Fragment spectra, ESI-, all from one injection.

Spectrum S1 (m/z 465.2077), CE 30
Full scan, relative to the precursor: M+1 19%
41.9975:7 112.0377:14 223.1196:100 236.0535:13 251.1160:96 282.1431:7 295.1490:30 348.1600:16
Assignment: No formula scored well. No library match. Retention 210 s.

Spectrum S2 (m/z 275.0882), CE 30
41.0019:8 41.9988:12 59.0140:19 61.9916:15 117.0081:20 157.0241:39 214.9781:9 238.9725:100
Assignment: Ion formula probably C10H15N2O7-. Another ion of the same compound would help confirm this. Some main peaks are unassigned, so the spectrum may be mixed. The spectrum may be mixed. Retention 208 s.

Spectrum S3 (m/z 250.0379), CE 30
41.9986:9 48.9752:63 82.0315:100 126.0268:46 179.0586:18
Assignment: Fragments with one fitting formula: 82.0315 C4H4NO-. No formula scored well. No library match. The spectrum may be mixed. Retention 210 s.

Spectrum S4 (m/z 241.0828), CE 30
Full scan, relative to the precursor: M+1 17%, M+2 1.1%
59.0144:25[C2H3O2-] 61.9872:6 71.0138:100[C3H3O2-] 83.0490:14[C5H7O-] 87.0075:2 94.0330:7 99.9515:12 108.0398:8 110.0607:13[C6H8NO-] 114.9695:16 115.0243:5 134.0607:3 158.9596:9 214.0626:36
Assignment: Ion formula probably C10H13N2O5-. Retention 209 s.

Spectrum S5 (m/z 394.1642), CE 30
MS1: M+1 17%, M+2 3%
98.0276:4 127.0476:13 144.0695:27 145.0617:25[C5H9N2O3-] 158.0967:48[C11H12N-] 160.0798:14 164.0690:15 204.0612:27[C6H10N3O5-] 214.0831:22[C8H12N3O4-] 222.0789:6[C11H12NO4-] 231.1260:46 248.9764:12 350.1315:100[C16H20N3O6- (loss of C2H4O)] 350.1449:25
Assignment: Likely formula C18H25N3O7 ([M-H]-, ion C18H24N3O7-). This scan alone may not settle the call. Retention 212 s.
Possible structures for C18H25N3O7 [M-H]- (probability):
- Glu-Phe-Thr, CC(O)C(NC(=O)C(Cc1ccccc1)NC(=O)C(N)CCC(=O)O)C(=O)O (0.18)
- something else (0.82)

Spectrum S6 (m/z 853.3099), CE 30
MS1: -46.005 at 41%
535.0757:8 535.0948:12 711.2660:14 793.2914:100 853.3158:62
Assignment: Ion formula probably C38H54NaO20-. Another ion of the same compound would help confirm this. Retention 212 s.

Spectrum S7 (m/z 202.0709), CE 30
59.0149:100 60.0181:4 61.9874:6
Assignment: Fragments with one fitting formula: 59.0149 C2H3O2-. Formula candidates: C8H12NO5- 0.85. The first would be C8H13NO5 as [M-H]-. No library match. The spectrum may be mixed. Retention 208 s.

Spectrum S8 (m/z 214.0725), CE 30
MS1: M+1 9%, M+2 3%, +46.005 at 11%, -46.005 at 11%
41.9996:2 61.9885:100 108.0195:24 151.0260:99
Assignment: Formula candidates: C9H12NO5- 0.75. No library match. Retention 208 s.

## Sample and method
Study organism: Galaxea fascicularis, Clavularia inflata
Instrument: ABI Sciex 6600 TripleTOF
Study design: Two symbiotic corals, the stony coral Galaxea fascicularis and the soft coral Clavularia inflata, were exposed to acute heat stress (33 °C for 72 h) or kept at 27 °C. Whole holobiont metabolomes were compared to identify lineage-specific thermal responses.
Run details: method: HILIC, negative mode; treatment: control (27 °C); time: 72 h; material: whole coral holobiont
Project: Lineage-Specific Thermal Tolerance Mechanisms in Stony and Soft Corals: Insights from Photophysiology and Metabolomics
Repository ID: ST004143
